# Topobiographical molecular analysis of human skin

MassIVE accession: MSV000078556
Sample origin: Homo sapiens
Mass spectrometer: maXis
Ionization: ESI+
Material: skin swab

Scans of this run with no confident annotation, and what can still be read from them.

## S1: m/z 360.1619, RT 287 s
strong (>30%): 105.031 [C7H5O+] 163.074 [C10H11O2+]
medium (5-30%): 116.005 162.981 163.110 [C11H15O+] 164.078 219.095 234.187 244.124 265.082 275.087 [C15H15O5+] 333.172 340.217
weak (<5%): 97.932 133.100 179.065 179.108 197.105 212.147 231.118 254.121 [C9H20NO7+] 267.174 275.161 276.199 281.151 286.167 297.212 319.109 325.265 341.083 342.281
Result: Ion C16H26NO8+, likely [M+NH4]+ of C16H22O8; structure open. A better scan would help confirm this.

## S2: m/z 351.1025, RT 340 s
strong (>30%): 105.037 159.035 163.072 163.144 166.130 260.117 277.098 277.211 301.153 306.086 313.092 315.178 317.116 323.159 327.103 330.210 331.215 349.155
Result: Best ion formula, uncertain: C16H16N4NaO4+. Another ion of the same compound would help confirm this.

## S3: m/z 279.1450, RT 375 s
strong (>30%): 149.022 [C8H5O3+]
medium (5-30%): 93.066 [C2H9N2O2+] 111.044 [C6H7O2+] 111.113 117.070 [C9H9+] 121.023 133.097 [C5H13N2O2+] 135.119 149.128 150.026 151.025 151.076 [C9H11O2+] 151.113 160.911 161.130 163.143 167.031 169.157 176.145 197.155 203.030 205.072 [C9H9N4O2+] 207.172 211.169 224.102 [C10H14N3O3+] 233.220 235.244 239.129 261.038 263.231 277.180
weak (<5%): 245.225
Result: Best ion formula, uncertain: C13H19N4O3+. This spectrum alone may not be enough to confirm it.
